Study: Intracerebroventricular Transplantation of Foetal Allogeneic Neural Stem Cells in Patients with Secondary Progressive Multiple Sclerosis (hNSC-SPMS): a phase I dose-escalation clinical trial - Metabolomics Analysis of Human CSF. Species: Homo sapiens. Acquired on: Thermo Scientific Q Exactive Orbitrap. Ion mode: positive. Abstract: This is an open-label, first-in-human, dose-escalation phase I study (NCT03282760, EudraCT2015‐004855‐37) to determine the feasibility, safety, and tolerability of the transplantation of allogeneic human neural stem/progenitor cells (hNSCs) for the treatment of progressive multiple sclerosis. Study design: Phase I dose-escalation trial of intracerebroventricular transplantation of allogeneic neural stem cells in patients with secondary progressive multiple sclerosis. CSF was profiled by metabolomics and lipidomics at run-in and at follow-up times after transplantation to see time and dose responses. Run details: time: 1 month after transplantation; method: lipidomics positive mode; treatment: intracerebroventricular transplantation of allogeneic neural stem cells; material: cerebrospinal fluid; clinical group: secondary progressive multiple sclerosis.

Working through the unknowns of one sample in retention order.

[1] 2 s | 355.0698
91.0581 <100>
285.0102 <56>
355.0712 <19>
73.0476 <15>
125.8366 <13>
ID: Reads as siloxane background ion.

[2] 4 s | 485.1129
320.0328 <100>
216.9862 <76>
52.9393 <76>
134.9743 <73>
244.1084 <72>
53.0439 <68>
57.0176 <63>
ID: Tentative composition C23H21F3N2NaO3S+. Another ion of the same compound would help confirm this.

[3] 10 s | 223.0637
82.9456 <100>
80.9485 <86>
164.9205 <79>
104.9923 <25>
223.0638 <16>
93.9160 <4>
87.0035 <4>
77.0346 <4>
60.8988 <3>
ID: Reads as inorganic or metal-containing ion.

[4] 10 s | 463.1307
299.0619 <100> C16H13NO3S+•
91.0579 <74> C4H11S+
223.0636 <70>
225.0428 <66>
135.0032 <38> C3H4FN2OS+
167.0552 <29>
73.0476 <25>
359.0290 <22> C17H9F2N2O3S+
450.0561 <20>
86.1056 <17>
ID: Tentative composition C23H22F3N2O3S+.

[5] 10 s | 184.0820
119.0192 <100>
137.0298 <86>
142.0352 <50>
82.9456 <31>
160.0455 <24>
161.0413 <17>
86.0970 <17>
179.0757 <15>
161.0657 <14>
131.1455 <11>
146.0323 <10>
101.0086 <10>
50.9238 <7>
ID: Reads as magnesium adduct ion (MgC7H14NO3+).

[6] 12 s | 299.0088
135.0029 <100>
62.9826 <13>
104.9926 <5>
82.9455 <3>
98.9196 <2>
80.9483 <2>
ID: No formula scored well. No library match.

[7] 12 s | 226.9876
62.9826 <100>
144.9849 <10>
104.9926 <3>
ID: Reads as salt cluster ion (C4H7O5Na4+).

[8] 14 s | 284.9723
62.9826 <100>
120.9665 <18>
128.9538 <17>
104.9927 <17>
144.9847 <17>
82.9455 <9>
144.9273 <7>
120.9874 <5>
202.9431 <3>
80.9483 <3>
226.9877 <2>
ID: Reads as inorganic or metal-containing ion. The spectrum may be mixed.

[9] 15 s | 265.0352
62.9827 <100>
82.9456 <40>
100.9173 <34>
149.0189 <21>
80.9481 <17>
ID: Reads as inorganic or metal-containing ion. The spectrum may be mixed.

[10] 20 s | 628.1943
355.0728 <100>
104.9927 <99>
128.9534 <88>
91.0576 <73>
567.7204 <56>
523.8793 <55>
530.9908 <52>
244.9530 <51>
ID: Reads as siloxane background ion. This scan alone may not settle the call.

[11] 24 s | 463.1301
135.0029 <100> C3H4FN2OS+
299.0609 <97>
128.9537 <71>
91.0580 <65> C4H11S+
167.0556 <39>
223.0642 <32>
225.0414 <30> C11H6F3NO+•
296.2704 <19>
81.1148 <18>
65.8962 <17>
ID: Tentative composition C23H22F3N2O3S+. This scan alone may not settle the call.

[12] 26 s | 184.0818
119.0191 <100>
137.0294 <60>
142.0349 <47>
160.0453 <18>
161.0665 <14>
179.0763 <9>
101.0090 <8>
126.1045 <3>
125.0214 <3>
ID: Reads as magnesium adduct ion (MgC7H14NO3+).

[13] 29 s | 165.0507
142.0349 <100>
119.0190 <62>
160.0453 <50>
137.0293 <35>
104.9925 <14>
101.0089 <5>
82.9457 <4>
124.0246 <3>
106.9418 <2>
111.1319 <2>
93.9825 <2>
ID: Reads as magnesium adduct ion (MgC6H9N2O2+).

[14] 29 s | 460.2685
119.0858 <100> C9H11+
135.0805 <21> C9H11O+
313.1378 <14>
185.9026 <11>
209.9053 <11>
74.1016 <11>
ID: Tentative composition C26H38NO6+. This scan alone may not settle the call.

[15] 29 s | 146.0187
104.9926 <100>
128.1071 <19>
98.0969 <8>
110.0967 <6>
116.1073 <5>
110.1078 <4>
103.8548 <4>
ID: Reads as salt cluster ion (C4H6NO2Na2+).

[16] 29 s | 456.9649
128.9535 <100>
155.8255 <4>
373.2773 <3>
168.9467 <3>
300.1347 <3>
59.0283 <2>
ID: Reads as inorganic or metal-containing ion.
